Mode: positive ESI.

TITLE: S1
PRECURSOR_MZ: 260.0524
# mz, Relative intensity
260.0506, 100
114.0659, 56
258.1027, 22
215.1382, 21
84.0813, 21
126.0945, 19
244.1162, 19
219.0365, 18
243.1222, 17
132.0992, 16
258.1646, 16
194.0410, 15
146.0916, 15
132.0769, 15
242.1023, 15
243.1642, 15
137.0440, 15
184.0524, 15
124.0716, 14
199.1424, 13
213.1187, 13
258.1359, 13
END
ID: Small ions: 114.0659 C4H8N3O+. tR 0.3 min.

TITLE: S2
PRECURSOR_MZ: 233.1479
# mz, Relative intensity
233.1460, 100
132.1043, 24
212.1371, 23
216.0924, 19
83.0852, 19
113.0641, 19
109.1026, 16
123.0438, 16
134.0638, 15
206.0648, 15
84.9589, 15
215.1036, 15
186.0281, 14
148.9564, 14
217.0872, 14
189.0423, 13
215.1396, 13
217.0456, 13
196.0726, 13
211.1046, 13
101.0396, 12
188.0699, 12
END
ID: Small ions: 83.0852 C6H11+. tR 1.6 min.

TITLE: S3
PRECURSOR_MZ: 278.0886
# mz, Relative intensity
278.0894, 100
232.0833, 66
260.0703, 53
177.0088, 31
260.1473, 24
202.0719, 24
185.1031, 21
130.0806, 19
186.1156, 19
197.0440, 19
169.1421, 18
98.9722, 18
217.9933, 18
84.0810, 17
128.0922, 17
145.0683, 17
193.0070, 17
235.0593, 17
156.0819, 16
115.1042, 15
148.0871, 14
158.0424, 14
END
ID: Neutral losses: CH2O2 to 232.0833. tR 1.6 min.

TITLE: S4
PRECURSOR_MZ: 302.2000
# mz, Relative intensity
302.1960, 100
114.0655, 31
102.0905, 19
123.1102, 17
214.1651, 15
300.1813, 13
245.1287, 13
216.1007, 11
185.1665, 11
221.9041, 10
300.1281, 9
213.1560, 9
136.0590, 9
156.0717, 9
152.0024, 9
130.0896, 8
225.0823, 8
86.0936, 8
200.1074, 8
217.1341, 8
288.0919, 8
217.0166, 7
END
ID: Small ions: 114.0655 C4H8N3O+, 102.0905 C5H12NO+. tR 1.8 min.

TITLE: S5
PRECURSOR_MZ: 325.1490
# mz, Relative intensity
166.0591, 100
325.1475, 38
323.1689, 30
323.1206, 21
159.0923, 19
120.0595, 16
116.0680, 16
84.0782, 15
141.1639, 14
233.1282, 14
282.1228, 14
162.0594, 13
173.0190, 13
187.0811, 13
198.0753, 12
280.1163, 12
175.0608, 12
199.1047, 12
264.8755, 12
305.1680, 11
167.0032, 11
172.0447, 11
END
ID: No confident match or formula. tR 1.8 min.

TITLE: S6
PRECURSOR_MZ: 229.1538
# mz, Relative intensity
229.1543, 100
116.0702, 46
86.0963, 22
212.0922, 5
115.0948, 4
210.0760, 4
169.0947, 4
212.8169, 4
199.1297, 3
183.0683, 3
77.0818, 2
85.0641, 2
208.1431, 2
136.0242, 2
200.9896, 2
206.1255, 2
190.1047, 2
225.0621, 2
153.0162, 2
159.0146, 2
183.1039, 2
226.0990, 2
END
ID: C11H21N2O3+; most likely C11H20N2O3 as [M+H]+. No structure assigned. tR 1.9 min.
Candidates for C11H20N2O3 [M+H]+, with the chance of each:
  H-Ile-Pro-OH, CCC(C)C(N)C(=O)N1CCCC1C(=O)O: 0.14
  Leucylproline, CC(C)CC(N)C(=O)N1CCCC1C(=O)O: 0.12
  none of these: 0.74
Assigned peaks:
  85.0641 C5H9O+
  86.0963 C5H12N+
  116.0702 C5H10NO2+
  229.1543 C11H21N2O3+ precursor

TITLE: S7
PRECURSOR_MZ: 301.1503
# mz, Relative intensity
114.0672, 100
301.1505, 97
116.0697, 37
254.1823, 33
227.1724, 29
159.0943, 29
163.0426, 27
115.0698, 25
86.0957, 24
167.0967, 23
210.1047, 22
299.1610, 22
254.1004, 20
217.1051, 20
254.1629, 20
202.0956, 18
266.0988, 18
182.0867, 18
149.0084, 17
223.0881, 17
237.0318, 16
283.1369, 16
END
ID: Small ions: 116.0697 C5H10NO2+, 86.0957 C5H12N+. Commonly read as 86.0957 (leucine or isoleucine immonium), though other structures fit. tR 1.9 min.

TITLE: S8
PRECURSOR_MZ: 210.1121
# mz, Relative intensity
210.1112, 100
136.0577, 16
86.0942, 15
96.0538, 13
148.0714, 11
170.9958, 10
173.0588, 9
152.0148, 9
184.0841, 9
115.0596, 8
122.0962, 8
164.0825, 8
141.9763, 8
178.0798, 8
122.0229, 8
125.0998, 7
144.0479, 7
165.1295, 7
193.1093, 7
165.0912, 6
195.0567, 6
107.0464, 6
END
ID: Ion formula probably C11H16NO3+. tR 1.9 min.

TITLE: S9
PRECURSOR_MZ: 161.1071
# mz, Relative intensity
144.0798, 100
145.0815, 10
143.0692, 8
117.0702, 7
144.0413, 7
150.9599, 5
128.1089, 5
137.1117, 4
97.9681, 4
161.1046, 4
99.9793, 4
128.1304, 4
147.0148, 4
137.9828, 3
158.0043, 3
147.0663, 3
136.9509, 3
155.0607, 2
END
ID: Tentatively Tryptamine, NCCc1c[nH]c2ccccc12 (C10H12N2, [M+H]+). This scan alone may not settle the call. tR 1.9 min.
Candidates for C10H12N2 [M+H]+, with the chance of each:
  Tryptamine, NCCc1c[nH]c2ccccc12: 0.64
  none of these: 0.36
Assigned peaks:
  117.0702 C9H9+ loss of CH4N2
  144.0798 C10H10N+ loss of NH3

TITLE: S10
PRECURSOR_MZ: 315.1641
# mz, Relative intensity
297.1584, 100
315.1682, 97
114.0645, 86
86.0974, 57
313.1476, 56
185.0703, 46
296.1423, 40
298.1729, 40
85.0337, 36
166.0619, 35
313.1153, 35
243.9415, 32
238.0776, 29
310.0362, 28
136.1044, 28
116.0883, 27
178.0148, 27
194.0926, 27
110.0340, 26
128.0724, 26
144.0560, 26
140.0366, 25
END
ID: Small ions: 110.0340 C4H4N3O+. tR 2.0 min.

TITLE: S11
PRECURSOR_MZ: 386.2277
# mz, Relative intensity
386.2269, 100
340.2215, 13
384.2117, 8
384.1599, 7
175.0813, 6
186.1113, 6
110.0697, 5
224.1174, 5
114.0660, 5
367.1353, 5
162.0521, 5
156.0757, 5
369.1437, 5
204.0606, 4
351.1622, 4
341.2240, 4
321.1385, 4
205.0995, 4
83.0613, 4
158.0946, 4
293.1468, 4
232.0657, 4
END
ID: Neutral losses: CH2O2 to 340.2215. Small ions: 156.0757 C6H10N3O2+, 114.0660 C4H8N3O+. tR 2.0 min.

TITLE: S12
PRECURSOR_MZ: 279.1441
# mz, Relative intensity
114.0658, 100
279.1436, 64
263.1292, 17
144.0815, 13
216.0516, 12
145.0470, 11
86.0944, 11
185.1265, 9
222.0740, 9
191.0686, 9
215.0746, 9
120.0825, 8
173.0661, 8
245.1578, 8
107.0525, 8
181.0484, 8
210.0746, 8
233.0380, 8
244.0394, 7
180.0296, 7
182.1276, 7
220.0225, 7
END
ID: Small ions: 114.0658 C4H8N3O+. Ranked ion formulas (unconfirmed): C13H19N4O3+ (score 0.21, explains 32%). tR 2.0 min.

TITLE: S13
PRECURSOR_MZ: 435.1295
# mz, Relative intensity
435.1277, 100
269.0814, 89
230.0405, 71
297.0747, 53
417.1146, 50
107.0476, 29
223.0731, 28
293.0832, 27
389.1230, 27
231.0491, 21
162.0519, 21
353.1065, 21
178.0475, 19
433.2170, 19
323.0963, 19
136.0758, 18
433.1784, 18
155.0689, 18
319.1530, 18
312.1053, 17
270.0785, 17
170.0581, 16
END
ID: Neutral losses: CH2O2 to 389.1230. tR 2.1 min.

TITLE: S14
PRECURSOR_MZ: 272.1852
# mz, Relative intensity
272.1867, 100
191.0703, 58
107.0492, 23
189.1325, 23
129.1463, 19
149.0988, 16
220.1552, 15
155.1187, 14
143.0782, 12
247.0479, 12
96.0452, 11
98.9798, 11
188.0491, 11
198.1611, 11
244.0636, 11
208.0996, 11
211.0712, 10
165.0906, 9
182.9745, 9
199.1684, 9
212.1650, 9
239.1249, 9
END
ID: Not annotated. tR 2.3 min.

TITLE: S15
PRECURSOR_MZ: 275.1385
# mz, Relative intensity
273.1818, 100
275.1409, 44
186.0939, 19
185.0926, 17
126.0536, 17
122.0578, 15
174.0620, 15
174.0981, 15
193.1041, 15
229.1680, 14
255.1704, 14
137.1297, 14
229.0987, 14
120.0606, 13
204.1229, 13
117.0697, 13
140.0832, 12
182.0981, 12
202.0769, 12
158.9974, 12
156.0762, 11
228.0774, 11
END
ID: Small ions: 117.0697 C9H9+. tR 2.3 min.

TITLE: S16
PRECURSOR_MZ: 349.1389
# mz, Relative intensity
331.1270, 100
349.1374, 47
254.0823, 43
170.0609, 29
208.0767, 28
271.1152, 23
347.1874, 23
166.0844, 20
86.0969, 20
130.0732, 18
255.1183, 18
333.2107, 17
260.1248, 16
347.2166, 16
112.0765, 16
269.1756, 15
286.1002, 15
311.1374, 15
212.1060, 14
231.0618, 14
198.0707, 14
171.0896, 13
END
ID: Neutral losses: H2O to 331.1270. tR 2.3 min.

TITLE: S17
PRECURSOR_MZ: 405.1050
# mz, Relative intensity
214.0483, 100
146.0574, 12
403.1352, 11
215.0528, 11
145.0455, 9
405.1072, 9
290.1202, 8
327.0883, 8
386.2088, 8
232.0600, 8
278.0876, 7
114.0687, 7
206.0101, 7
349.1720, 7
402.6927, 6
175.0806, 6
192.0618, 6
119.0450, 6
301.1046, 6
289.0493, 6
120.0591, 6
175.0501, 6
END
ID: Ion formula probably C20H18N2NaO6+. Another ion of the same compound would help confirm this. tR 2.4 min.
Assigned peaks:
  119.0450 C3H7N2O3+
  146.0574 C7H9NNaO+
  192.0618 C8H11NNaO3+
  214.0483 C12H8NO3+
  232.0600 C12H10NO4+
  405.1072 C20H18N2NaO6+ precursor

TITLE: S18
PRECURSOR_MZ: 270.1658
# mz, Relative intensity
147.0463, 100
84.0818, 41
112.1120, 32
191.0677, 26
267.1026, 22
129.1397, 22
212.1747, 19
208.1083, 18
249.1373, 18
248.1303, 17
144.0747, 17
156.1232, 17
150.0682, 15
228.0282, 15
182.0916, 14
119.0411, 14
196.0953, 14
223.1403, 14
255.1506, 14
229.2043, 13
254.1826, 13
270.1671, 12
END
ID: Small ions: 156.1232 C6H14N5+, 112.1120 C7H14N+. tR 2.5 min.

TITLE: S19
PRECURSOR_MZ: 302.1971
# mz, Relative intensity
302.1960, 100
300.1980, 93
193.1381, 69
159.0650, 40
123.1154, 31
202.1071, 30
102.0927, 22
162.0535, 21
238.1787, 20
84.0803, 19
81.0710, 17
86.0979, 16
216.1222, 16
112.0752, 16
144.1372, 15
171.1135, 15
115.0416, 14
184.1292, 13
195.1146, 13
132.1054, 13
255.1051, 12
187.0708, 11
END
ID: Small ions: 144.1372 C8H18NO+, 112.0752 C6H10NO+, 84.0803 C5H10N+. Commonly read as 84.0803 (lysine or pipecolate immonium), though other structures fit. tR 2.5 min.

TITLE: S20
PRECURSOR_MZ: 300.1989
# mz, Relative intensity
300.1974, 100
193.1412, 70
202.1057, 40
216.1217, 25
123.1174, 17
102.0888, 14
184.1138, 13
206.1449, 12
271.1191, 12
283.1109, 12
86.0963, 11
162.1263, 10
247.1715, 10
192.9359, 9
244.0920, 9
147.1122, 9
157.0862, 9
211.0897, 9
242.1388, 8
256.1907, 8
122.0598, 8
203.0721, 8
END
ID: Small ions: 147.1122 C6H15N2O2+, 86.0963 C5H12N+. Commonly read as 86.0963 (leucine or isoleucine immonium), though other structures fit. tR 2.5 min.

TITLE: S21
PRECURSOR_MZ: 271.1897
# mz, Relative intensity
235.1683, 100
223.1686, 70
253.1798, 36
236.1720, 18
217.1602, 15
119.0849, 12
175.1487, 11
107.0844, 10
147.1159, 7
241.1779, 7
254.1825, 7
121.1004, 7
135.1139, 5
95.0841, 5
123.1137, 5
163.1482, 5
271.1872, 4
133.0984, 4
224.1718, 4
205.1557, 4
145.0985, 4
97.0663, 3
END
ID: C15H27O4+; most likely C15H26O4 as [M+H]+. No structure assigned. tR 2.5 min.
Assigned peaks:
  107.0844 C8H11+
  119.0849 C9H11+
  121.1004 C9H13+
  147.1159 C11H15+
  163.1482 C12H19+
  223.1686 C14H23O2+ loss of CH4O2
  235.1683 C15H23O2+ loss of 2 H2O
  241.1779 C14H25O3+ loss of CH2O
  271.1872 C15H27O4+ precursor

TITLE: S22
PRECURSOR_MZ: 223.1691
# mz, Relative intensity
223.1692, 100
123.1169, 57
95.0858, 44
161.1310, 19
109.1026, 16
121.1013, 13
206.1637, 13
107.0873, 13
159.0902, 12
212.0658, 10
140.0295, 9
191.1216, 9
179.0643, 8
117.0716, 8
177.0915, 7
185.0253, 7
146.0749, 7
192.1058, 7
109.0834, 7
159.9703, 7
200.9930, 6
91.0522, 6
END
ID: Composition C14H23O2+; not identified further. tR 2.5 min.

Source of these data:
Sample origin: Mus musculus
Instrument: maXis
Health: autism spectrum disorder model
Study: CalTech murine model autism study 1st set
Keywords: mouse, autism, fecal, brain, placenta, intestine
